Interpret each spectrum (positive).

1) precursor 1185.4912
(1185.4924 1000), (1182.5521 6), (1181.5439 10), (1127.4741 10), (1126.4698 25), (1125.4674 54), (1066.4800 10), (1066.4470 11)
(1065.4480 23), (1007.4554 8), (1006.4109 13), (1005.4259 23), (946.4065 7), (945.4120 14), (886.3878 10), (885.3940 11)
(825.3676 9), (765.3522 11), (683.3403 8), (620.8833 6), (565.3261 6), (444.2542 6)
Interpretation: Precursor loses C2H4O2 to 1125.4674, C6H12O6 to 1005.4259. Observed at 4.2 min.

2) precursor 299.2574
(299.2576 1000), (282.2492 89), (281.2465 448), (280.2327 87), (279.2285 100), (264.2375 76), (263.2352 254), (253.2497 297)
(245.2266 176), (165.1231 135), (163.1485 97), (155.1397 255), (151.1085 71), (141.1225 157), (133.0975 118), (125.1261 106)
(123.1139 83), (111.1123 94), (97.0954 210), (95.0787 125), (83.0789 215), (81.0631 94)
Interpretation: The ion is C18H35O3+. Observed at 4.2 min.

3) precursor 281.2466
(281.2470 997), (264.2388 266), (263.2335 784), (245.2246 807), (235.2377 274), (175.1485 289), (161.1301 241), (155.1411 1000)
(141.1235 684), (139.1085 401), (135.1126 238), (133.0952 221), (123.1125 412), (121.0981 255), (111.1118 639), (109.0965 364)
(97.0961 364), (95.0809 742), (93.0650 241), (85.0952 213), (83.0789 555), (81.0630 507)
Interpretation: The ion is C18H33O2+. Some main peaks are unassigned, so the spectrum may be mixed. Observed at 4.2 min.

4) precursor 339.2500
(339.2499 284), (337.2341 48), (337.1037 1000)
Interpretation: Ion formula probably C18H36NaO4+. Some main peaks are unassigned, so the spectrum may be mixed. Observed at 4.3 min.

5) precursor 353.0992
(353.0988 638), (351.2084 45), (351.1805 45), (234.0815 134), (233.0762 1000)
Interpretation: C18H18NaO6+; most likely C18H18O6 as [M+Na]+. No structure assigned. This scan alone may not settle the call. Observed at 4.3 min.
Fragment ions: 233.0762: C11H14NaO4+; 353.0988: C18H18NaO6+ (precursor)
Ranked candidates for C18H18O6 [M+Na]+: O=C(OCCOCCOC(=O)c1ccccc1O)c1ccccc1 (in silico) 18%; something else 82%

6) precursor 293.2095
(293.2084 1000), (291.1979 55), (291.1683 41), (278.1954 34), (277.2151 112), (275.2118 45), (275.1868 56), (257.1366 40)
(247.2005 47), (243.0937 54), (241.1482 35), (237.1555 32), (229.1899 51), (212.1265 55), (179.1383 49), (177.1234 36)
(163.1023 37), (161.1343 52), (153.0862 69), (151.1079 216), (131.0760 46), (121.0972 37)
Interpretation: Ion formula probably C18H29O3+. This scan alone may not settle the call. Observed at 4.3 min.

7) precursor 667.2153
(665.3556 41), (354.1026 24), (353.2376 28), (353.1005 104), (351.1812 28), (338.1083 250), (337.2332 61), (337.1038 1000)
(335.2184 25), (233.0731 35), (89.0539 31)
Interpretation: Formula candidates: C31H40O14P+ (86% of fragment height). Observed at 4.3 min.

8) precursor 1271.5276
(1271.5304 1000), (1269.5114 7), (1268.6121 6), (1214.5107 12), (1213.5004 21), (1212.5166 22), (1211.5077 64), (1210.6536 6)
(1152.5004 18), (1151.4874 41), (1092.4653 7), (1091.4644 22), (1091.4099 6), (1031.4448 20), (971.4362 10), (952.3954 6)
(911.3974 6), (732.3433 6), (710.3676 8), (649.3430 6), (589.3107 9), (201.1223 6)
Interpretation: Precursor loses C2H4O2 to 1211.5077, C6H12O6 to 1091.4644. Observed at 4.3 min.

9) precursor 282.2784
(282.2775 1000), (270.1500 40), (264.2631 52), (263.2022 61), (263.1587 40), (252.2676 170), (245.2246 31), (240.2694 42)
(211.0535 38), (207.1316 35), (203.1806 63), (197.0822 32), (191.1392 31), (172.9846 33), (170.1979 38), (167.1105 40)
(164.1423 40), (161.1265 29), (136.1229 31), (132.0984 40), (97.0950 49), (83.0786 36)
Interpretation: Ion formula probably C18H36NO+. Observed at 4.3 min.

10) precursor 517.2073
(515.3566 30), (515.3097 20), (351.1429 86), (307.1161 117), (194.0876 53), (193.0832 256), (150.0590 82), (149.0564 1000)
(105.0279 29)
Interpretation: Ion formula probably C27H33O10+. This ion alone may not settle the call. Some main peaks are unassigned, so the spectrum may be mixed. Observed at 4.4 min.

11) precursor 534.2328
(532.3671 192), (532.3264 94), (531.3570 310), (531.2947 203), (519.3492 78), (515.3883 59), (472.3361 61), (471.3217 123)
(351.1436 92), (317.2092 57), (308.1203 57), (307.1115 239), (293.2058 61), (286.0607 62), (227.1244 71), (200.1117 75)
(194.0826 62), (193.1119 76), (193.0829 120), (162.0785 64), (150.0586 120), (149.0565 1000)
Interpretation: The ion is C27H36NO10+. This scan alone may not settle the call. Some main peaks are unassigned, so the spectrum may be mixed. Observed at 4.4 min.

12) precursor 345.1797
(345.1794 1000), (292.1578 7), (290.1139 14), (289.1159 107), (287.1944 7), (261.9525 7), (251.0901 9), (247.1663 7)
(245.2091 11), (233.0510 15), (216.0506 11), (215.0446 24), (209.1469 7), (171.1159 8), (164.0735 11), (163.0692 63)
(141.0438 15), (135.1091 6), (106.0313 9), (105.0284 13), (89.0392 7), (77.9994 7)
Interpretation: C19H25N2O4+; most likely C19H24N2O4 as [M+H]+. No structure assigned. This scan alone may not settle the call. Observed at 4.4 min.
Fragment ions: 89.0392: C7H5+; 105.0284: C2H5N2O3+; 141.0438: C9H5N2+; 163.0692: C5H11N2O4+; 171.1159: C13H15+; 215.0446: C11H7N2O3+; 289.1159: C15H17N2O4+; 345.1794: C19H25N2O4+ (precursor)

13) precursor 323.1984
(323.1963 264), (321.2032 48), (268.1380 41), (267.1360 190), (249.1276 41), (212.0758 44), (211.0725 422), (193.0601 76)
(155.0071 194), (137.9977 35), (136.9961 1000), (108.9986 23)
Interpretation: Ion formula probably C15H32O5P+. This scan alone may not settle the call. Some main peaks are unassigned, so the spectrum may be mixed. Observed at 4.4 min.

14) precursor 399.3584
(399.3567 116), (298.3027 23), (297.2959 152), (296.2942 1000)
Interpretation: Likely pendecamaine, CCCCCCCCCCCCCCCC(=O)NCCC[N+](C)(C)CC(=O)[O-] or a close isomer (C23H46N2O3, [M+H]+). Likely class: Carboxylic acids and derivatives. Observed at 4.4 min.
Fragment ions: 296.2942: C19H38NO+; 399.3567: C23H47N2O3+ (precursor)
Ranked candidates for C23H46N2O3 [M+H]+: pendecamaine, CCCCCCCCCCCCCCCC(=O)NCCC[N+](C)(C)CC(=O)[O-] 80%; something else 20%

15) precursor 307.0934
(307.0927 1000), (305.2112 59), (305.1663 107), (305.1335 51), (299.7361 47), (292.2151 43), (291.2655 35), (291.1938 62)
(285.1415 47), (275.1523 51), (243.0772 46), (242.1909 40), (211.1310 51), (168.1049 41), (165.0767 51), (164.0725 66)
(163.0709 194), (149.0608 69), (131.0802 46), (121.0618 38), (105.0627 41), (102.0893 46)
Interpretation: Ion formula probably C17H16NaO4+. This scan alone may not settle the call. Observed at 4.4 min.

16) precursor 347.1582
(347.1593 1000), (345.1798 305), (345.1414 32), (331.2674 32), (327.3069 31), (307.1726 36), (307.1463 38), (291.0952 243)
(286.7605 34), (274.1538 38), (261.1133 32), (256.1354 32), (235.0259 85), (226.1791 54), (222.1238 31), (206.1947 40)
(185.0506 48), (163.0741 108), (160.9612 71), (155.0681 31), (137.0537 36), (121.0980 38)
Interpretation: Ion formula probably C14H29NaO6P+. This scan alone may not settle the call. Observed at 4.4 min.

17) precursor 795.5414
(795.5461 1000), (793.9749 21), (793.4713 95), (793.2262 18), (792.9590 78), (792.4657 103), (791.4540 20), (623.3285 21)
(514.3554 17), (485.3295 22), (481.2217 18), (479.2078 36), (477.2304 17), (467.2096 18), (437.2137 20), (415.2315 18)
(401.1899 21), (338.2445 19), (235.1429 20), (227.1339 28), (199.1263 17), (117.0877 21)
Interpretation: Ion formula probably C39H80NaO14+. This ion alone may not settle the call. Observed at 4.4 min.

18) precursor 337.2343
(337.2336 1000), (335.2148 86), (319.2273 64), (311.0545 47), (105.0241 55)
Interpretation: Ion formula probably C18H34NaO4+. This scan alone may not settle the call. Observed at 4.4 min.

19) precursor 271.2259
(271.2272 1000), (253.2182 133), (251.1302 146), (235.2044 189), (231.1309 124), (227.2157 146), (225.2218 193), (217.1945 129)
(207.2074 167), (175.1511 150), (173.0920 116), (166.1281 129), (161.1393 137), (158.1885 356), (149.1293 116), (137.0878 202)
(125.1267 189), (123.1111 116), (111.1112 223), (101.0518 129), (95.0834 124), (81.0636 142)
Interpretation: Ion formula probably C16H31O3+. Observed at 4.4 min.

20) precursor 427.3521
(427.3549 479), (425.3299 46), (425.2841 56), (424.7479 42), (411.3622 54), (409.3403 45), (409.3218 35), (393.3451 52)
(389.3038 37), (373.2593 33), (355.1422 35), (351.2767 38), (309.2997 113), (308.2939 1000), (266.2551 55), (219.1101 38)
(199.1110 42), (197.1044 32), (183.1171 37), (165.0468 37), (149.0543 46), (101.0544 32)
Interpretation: Formula candidates: C24H47N2O4+ (59% of fragment height). The first would be C24H46N2O4 as [M+H]+. Under C24H47N2O4+: fragment formulas: 409.3403 C24H45N2O3+, 308.2939 C20H38NO+, 199.1110 C14H15O+, 149.0543 C4H9N2O4+. Observed at 4.5 min.

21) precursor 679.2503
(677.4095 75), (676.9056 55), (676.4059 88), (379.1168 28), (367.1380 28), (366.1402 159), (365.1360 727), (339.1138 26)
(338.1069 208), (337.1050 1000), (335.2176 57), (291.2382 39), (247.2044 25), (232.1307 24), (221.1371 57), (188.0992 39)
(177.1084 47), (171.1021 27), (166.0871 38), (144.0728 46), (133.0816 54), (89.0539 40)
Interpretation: Ion formula probably C38H40NaO10+. This ion alone may not settle the call. Observed at 4.5 min.

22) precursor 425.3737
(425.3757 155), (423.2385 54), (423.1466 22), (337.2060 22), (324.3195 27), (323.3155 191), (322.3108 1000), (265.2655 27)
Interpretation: [M+H]+ of C25H48N2O3; a weak lead is CCCCCCCCC=CCCCCCCCC(=O)NCCC[N+](C)(C)CC(=O)[O-] or something close to it. Observed at 4.5 min.
Fragment ions: 322.3108: C21H40NO+; 425.3757: C25H49N2O3+ (precursor)
Ranked candidates for C25H48N2O3 [M+H]+: CCCCCCCCC=CCCCCCCCC(=O)NCCC[N+](C)(C)CC(=O)[O-] 69%; something else 31%

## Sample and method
Organism or sample type: Homo sapiens
Instrument: maXis
Material: skin
Clinical group: healthy
Data set: DrugMetabolism
Tags: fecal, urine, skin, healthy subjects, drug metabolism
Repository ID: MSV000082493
